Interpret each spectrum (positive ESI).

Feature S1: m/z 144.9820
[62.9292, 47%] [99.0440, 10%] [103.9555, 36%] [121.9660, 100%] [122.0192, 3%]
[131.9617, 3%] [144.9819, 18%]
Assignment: Likely inorganic or metal-containing ion. Retention time: 358 s.

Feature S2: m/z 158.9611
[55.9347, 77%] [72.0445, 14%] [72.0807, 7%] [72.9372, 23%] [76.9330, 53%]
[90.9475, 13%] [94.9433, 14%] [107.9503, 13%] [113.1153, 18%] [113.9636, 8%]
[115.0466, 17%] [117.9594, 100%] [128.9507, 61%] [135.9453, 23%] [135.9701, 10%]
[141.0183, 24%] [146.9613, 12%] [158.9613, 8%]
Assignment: Likely inorganic or metal-containing ion. Retention time: 358 s.

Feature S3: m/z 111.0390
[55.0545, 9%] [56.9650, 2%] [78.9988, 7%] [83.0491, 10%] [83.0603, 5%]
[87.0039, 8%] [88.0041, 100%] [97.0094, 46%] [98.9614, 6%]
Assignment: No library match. No confident formula. Retention time: 364 s.

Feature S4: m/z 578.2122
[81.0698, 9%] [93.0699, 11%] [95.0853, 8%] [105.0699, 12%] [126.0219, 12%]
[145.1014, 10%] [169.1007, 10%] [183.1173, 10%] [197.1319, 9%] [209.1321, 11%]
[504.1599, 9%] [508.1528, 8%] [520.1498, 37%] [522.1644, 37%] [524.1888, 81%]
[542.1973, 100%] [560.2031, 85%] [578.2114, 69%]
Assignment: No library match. No confident formula. Precursor loses H2O to 560.2031. By mass alone: 169.1007 C13H13+, 145.1014 C11H13+, 105.0699 C8H9+, 95.0853 C7H11+, 93.0699 C7H9+, 81.0698 C6H9+. Retention time: 369 s.

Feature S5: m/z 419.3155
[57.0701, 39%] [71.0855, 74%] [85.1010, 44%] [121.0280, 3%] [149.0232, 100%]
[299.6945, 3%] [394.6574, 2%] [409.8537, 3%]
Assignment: Ion C26H43O4+, likely [M+H]+ of C26H42O4; structure open. Class: Benzene and substituted derivatives. Retention time: 372 s.
Peak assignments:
149.0232 C8H5O3+
85.1010 C6H13+
71.0855 C5H11+
57.0701 C4H9+
Ranked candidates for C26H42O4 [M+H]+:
Diisononyl phthalate, CC(C)CCCCCCOC(=O)c1ccccc1C(=O)OCCCCCCC(C)C: 0.30
Bis(3,5,5-trimethylhexyl) phthalate, CC(CCOC(=O)c1ccccc1C(=O)OCCC(C)CC(C)(C)C)CC(C)(C)C: 0.05
bis(2,4-dimethylheptyl) benzene-1,2-dicarboxylate, CCCC(C)CC(C)COC(=O)c1ccccc1C(=O)OCC(C)CC(C)CCC: 0.03
other: 0.62

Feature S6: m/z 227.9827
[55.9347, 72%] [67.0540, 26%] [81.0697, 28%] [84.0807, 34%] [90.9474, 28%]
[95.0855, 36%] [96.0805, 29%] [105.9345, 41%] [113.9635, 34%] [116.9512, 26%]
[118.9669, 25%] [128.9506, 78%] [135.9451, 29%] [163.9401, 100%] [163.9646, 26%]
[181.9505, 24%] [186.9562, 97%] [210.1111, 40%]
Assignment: Likely inorganic or metal-containing ion. Retention time: 357 s.

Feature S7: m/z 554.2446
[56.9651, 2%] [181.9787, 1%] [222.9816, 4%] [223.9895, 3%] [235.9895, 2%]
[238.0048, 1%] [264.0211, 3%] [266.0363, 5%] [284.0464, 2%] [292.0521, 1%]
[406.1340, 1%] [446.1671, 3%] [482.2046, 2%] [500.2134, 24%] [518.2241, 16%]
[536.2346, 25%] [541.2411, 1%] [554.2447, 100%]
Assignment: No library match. No confident formula. Precursor loses H2O to 536.2346, 2 H2O to 518.2241, 3 H2O to 500.2134. Retention time: 353 s.

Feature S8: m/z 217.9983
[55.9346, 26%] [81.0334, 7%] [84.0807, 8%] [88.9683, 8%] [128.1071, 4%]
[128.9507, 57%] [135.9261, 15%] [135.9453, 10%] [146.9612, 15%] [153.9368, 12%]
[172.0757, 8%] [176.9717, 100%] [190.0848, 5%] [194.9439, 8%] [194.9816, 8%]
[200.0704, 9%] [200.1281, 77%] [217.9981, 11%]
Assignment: Reads as iron adduct ion (FeC5H10N2O4+). Retention time: 366 s.

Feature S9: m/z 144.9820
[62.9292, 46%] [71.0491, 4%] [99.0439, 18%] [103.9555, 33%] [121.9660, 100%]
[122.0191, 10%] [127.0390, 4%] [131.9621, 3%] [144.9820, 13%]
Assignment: Likely inorganic or metal-containing ion. This scan alone may not settle the call. Retention time: 369 s.

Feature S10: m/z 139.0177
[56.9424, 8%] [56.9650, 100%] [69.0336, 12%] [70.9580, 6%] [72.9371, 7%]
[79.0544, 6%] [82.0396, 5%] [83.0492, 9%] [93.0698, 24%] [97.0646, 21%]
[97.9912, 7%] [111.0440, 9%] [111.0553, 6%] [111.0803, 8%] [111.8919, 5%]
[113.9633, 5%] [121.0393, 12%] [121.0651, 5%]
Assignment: Reads as calcium adduct ion (CaC4H7N2O+). This scan alone may not settle the call. Retention time: 359 s.

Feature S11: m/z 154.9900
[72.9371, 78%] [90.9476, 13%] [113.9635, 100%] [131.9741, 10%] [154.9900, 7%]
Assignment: Likely inorganic or metal-containing ion. Retention time: 364 s.

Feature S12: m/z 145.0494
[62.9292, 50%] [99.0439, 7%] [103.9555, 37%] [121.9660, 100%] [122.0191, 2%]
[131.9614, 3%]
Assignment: Best ion formula, uncertain: C6H9O4+. This scan alone may not settle the call. Much of the strong signal is not assigned to this ion. Retention time: 354 s.

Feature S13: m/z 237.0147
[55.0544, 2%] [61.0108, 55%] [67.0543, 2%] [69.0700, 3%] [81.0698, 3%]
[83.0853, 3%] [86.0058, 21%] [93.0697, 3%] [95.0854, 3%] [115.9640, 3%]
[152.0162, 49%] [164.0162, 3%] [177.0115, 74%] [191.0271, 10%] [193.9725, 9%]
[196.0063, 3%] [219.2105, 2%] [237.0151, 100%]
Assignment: Tentatively 2-(4,5-dihydro-1,3-thiazol-2-yl)-1,3-benzothiazol-6-ol, Oc1ccc2nc(C3=NCCS3)sc2c1 (C10H8N2OS2, [M+H]+). Class: Benzothiazoles. Retention time: 352 s.
Peak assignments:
237.0151 C10H9N2OS2+ (precursor)
191.0271 C9H7N2OS+
177.0115 C8H5N2OS+
164.0162 C8H6NOS+
152.0162 C7H6NOS+
86.0058 C3H4NS+
61.0108 C2H5S+
Ranked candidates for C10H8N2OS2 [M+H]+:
2-(4,5-dihydro-1,3-thiazol-2-yl)-1,3-benzothiazol-6-ol, Oc1ccc2nc(C3=NCCS3)sc2c1: 0.52
2-(4,5-dihydro-1,3-thiazol-2-yl)-1,2-benzothiazol-3-one, O=c1c2ccccc2sn1C1=NCCS1: 0.04
2-(4,5-dihydro-1,3-thiazol-2-yl)-1,3-benzothiazol-4-ol, Oc1cccc2sc(C3=NCCS3)nc12: 0.04
other: 0.40

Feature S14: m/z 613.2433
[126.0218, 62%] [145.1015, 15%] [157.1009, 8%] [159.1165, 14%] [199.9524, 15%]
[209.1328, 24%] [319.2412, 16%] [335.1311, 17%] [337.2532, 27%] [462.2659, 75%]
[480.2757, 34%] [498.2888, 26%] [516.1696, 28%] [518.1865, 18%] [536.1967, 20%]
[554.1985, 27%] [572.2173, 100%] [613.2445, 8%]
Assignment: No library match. Candidate ion formulas, none certain: C27H42N4O8PS+ 0.14. By mass alone: 159.1165 C12H15+, 157.1009 C12H13+, 145.1015 C11H13+. Retention time: 366 s.

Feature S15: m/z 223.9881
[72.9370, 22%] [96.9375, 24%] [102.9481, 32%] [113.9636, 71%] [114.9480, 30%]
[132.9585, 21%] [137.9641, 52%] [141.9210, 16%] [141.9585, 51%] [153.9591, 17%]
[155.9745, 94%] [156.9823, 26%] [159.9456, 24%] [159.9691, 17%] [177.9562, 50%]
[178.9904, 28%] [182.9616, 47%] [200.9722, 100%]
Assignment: Likely inorganic or metal-containing ion. Retention time: 360 s.

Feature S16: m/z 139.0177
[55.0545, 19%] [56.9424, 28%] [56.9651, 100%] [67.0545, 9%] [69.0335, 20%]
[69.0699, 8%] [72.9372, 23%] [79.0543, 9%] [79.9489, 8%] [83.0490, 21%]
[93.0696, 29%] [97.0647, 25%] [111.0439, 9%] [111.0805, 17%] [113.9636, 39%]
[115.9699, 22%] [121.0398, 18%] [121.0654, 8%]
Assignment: Likely inorganic or metal-containing ion. This scan alone may not settle the call. Retention time: 370 s.

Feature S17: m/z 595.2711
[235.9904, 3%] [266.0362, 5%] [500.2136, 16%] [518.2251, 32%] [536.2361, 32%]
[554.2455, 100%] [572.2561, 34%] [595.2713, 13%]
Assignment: Best ion formula, uncertain: C28H44NaO12+. Another ion of the same compound would help confirm this. Much of the strong signal is not assigned to this ion. Retention time: 360 s.

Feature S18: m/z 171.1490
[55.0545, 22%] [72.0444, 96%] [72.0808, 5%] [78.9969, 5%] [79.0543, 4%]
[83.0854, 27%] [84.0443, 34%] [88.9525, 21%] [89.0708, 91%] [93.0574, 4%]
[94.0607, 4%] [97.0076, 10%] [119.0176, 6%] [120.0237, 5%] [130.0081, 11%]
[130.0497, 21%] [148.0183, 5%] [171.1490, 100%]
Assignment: Ion C9H19N2O+, likely [M+H]+ of C9H18N2O; structure open. Retention time: 358 s.
Peak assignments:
171.1490 C9H19N2O+ (precursor)
89.0708 C3H9N2O+
84.0443 C4H6NO+
83.0854 C6H11+
79.0543 C6H7+
72.0808 C4H10N+
72.0444 C3H6NO+
55.0545 C4H7+
Ranked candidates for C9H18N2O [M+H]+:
3-Cyclohexyl-1,1-dimethylurea, CN(C)C(=O)NC1CCCCC1: 0.46
other: 0.54

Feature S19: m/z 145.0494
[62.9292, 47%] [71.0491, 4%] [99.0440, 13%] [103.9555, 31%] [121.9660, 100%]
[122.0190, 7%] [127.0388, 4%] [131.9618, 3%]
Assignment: Ion formula C6H9O4+; adduct and structure open. Much of the strong signal is not assigned to this ion. Retention time: 365 s.

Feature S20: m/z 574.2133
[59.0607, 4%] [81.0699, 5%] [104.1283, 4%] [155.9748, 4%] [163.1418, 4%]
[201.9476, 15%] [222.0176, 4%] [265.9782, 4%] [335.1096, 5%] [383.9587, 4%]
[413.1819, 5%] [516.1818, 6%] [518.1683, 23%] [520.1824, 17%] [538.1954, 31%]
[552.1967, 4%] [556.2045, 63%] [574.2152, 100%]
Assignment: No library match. No confident formula. Precursor loses H2O to 556.2045, 3 H2O to 520.1824. By mass alone: 81.0699 C6H9+, 59.0607 C2H7N2+. Retention time: 363 s.

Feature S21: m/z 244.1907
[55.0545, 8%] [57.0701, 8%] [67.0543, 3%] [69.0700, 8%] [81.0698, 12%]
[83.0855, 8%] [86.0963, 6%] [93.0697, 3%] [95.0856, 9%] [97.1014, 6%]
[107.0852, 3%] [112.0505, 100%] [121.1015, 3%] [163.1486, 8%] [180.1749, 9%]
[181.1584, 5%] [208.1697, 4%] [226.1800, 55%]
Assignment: Ion C13H26NO3+, likely [M+H]+ of C13H25NO3; structure open. Retention time: 366 s.

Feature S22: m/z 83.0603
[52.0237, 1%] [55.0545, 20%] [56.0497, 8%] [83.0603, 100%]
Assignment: Ion C4H7N2+, likely [M+H]+ of C4H6N2; structure open. Retention time: 368 s.

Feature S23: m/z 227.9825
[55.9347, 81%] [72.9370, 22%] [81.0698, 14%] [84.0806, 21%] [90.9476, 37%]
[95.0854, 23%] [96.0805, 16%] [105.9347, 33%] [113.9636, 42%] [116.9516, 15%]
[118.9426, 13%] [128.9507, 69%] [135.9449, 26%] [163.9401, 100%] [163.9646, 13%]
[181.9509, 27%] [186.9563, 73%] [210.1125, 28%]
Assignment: Likely inorganic or metal-containing ion. Retention time: 369 s.

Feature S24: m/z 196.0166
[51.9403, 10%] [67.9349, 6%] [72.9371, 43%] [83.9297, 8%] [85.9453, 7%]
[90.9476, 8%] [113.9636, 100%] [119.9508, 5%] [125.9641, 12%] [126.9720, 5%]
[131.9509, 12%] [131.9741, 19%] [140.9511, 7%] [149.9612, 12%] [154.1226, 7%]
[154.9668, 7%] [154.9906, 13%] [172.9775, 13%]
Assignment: Likely inorganic or metal-containing ion. Retention time: 367 s.

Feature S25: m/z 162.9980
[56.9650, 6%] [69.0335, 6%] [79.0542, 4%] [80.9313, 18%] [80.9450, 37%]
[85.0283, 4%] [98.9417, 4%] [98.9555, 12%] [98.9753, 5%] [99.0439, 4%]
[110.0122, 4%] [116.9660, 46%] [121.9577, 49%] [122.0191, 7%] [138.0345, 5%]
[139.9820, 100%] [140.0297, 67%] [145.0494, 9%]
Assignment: Likely inorganic or metal-containing ion. This scan alone may not settle the call. Retention time: 360 s.

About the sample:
Organism: Mus musculus
Instrument: Q Exactive
Preparation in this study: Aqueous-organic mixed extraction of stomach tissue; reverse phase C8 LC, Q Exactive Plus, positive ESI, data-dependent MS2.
Material: stomach tissue
Method: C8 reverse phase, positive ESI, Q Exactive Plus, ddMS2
Dataset: Mice GIMap Stomach Positive
